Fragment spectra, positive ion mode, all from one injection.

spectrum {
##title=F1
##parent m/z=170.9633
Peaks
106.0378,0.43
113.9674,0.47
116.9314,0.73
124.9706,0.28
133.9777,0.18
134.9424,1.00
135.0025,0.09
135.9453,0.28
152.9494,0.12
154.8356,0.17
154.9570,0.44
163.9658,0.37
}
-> Reads as inorganic or metal-containing ion. Estimated probability 0.65. Retention time: 260 s.

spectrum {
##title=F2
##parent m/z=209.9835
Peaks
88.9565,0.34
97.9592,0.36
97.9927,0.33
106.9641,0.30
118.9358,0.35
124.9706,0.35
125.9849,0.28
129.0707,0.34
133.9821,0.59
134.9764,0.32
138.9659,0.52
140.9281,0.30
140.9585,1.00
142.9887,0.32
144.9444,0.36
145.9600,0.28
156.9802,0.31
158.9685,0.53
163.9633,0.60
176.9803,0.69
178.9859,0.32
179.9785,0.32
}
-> Reads as inorganic or metal-containing ion. Estimated probability 0.65. Retention time: 260 s.

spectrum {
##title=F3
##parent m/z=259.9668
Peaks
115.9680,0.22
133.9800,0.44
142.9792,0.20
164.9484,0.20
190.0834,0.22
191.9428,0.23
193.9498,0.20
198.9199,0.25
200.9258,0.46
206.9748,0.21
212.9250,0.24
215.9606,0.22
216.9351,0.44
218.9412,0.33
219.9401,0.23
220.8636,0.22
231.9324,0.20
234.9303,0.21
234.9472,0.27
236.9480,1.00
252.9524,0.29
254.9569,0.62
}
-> Reads as inorganic or metal-containing ion. Estimated probability 0.65. Retention time: 268 s.

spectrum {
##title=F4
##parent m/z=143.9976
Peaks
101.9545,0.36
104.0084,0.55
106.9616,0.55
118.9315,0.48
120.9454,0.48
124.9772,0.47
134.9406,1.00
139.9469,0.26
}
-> Reads as inorganic or metal-containing ion. Estimated probability 0.65. Retention time: 268 s.

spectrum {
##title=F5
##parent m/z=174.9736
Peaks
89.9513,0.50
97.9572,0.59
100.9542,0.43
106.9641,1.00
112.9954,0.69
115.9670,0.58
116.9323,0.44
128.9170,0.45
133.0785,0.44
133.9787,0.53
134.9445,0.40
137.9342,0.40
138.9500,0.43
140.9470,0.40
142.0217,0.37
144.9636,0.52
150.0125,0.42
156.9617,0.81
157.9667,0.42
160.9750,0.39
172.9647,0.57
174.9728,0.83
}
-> Reads as inorganic or metal-containing ion. Estimated probability 0.65. Retention time: 269 s.

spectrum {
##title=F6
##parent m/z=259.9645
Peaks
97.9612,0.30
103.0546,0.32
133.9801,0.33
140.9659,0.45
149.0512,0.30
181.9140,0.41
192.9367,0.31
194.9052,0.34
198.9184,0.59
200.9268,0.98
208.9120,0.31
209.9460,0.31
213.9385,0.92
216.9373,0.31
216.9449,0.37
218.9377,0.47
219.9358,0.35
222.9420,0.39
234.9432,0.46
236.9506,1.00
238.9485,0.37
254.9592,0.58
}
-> Reads as inorganic or metal-containing ion. Estimated probability 0.65. Retention time: 269 s.

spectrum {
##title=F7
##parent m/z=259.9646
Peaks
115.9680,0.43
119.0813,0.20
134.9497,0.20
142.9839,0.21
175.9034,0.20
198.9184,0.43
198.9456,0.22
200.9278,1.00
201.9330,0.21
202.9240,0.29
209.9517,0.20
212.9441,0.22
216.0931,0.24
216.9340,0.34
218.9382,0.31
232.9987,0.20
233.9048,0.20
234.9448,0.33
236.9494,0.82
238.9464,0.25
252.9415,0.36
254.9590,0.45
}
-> Reads as inorganic or metal-containing ion. Estimated probability 0.65. Retention time: 271 s.

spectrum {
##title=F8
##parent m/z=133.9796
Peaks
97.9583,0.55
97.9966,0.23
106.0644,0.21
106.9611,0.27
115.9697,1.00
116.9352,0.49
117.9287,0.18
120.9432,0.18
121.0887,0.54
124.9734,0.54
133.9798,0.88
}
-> Reads as inorganic or metal-containing ion. Estimated probability 0.80. Retention time: 273 s.

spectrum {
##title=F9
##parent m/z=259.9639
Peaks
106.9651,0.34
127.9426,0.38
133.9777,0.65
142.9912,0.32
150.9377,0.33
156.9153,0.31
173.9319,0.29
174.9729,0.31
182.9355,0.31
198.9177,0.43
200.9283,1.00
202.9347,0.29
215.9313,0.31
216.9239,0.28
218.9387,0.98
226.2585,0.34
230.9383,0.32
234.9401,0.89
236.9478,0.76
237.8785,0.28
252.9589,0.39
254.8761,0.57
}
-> Reads as inorganic or metal-containing ion. Estimated probability 0.65. Retention time: 274 s.

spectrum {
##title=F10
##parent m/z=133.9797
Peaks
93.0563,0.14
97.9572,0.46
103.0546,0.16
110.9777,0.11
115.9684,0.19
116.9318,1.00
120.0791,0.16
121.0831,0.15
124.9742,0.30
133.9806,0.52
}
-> Reads as inorganic or metal-containing ion. Estimated probability 0.80. Retention time: 274 s.

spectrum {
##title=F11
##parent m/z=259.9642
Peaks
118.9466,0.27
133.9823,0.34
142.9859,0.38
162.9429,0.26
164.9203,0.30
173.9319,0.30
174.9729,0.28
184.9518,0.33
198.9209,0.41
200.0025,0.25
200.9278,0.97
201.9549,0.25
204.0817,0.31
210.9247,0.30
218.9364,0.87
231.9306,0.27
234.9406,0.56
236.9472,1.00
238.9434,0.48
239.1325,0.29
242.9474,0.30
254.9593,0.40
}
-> Reads as inorganic or metal-containing ion. Estimated probability 0.65. Retention time: 274 s.

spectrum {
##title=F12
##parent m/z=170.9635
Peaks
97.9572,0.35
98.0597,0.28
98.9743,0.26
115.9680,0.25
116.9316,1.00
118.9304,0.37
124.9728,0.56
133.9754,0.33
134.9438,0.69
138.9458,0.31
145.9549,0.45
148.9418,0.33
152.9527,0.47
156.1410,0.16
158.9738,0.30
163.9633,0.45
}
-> Reads as inorganic or metal-containing ion. Estimated probability 0.65. Retention time: 276 s.

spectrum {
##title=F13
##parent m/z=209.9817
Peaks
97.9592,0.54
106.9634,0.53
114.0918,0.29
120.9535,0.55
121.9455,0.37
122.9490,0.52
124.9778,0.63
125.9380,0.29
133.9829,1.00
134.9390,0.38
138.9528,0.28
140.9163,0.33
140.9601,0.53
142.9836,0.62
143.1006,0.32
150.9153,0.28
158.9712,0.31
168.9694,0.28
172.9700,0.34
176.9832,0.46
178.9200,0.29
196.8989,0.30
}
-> Reads as inorganic or metal-containing ion. Estimated probability 0.65. Retention time: 277 s.

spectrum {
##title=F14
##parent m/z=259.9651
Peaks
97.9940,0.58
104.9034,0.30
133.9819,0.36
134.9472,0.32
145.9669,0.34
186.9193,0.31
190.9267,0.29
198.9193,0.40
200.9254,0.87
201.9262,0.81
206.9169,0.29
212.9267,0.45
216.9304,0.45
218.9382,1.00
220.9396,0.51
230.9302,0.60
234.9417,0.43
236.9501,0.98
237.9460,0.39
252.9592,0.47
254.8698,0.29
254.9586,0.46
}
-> Reads as inorganic or metal-containing ion. Estimated probability 0.65. Retention time: 277 s.

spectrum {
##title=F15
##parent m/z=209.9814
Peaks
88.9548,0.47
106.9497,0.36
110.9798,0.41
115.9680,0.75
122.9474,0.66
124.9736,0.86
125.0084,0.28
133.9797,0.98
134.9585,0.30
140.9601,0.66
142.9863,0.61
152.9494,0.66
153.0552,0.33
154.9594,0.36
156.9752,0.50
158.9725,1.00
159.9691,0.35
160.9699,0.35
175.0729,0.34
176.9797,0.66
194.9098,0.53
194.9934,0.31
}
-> Reads as inorganic or metal-containing ion. Estimated probability 0.65. Retention time: 280 s.

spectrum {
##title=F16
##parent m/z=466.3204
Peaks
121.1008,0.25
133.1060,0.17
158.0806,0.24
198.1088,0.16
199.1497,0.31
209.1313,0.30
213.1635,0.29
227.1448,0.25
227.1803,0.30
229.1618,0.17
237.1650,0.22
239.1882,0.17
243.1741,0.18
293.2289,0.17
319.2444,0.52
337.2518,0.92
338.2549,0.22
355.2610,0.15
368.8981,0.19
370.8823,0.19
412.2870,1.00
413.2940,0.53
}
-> Composition C26H44NO6+; not identified further. Retention time: 281 s.

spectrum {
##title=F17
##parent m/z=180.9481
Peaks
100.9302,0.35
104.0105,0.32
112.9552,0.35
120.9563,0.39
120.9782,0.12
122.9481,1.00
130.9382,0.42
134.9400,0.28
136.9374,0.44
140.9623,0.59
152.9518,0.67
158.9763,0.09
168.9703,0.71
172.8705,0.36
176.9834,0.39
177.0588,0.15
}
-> Reads as inorganic or metal-containing ion. Estimated probability 0.65. Retention time: 281 s.

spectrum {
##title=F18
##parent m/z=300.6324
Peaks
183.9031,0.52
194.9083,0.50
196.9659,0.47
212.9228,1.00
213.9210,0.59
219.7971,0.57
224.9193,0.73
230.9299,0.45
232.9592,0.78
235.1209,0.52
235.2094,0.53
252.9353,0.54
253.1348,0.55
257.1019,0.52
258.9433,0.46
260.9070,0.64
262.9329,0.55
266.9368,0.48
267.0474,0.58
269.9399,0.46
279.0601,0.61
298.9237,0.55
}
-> Reads as inorganic or metal-containing ion. Estimated probability 0.65. Retention time: 283 s.

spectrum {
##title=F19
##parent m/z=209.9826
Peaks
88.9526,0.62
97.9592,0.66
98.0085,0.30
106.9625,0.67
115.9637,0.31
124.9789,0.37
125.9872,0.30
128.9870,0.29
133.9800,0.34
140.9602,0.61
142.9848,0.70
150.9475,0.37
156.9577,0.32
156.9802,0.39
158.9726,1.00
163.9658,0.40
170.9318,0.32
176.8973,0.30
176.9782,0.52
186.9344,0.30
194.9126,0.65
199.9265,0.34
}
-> Reads as inorganic or metal-containing ion. Estimated probability 0.65. Retention time: 286 s.

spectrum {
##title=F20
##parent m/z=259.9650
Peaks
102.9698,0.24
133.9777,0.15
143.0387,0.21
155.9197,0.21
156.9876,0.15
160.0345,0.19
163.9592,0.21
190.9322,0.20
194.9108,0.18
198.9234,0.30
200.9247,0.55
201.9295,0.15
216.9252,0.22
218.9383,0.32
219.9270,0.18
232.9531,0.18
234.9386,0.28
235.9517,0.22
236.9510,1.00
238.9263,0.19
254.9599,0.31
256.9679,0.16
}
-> Reads as inorganic or metal-containing ion. Estimated probability 0.65. Retention time: 288 s.

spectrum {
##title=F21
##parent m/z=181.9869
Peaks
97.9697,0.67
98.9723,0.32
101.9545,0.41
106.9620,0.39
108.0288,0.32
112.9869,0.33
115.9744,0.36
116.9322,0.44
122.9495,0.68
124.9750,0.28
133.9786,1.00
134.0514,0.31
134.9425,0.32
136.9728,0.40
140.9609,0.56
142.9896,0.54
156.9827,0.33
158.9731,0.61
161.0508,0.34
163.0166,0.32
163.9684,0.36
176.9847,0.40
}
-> Reads as inorganic or metal-containing ion. Estimated probability 0.65. Retention time: 295 s.

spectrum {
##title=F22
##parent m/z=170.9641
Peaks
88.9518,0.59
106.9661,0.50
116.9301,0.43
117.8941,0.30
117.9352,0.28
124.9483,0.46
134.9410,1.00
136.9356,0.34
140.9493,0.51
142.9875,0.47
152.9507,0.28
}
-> Reads as inorganic or metal-containing ion. Estimated probability 0.65. Retention time: 300 s.

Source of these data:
Organism or sample type: Homo sapiens
Acquired on: maXis
Preparation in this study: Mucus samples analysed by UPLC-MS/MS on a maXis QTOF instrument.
Sample: material: lung mucus (sputum)
Title: CF sinusitis samples
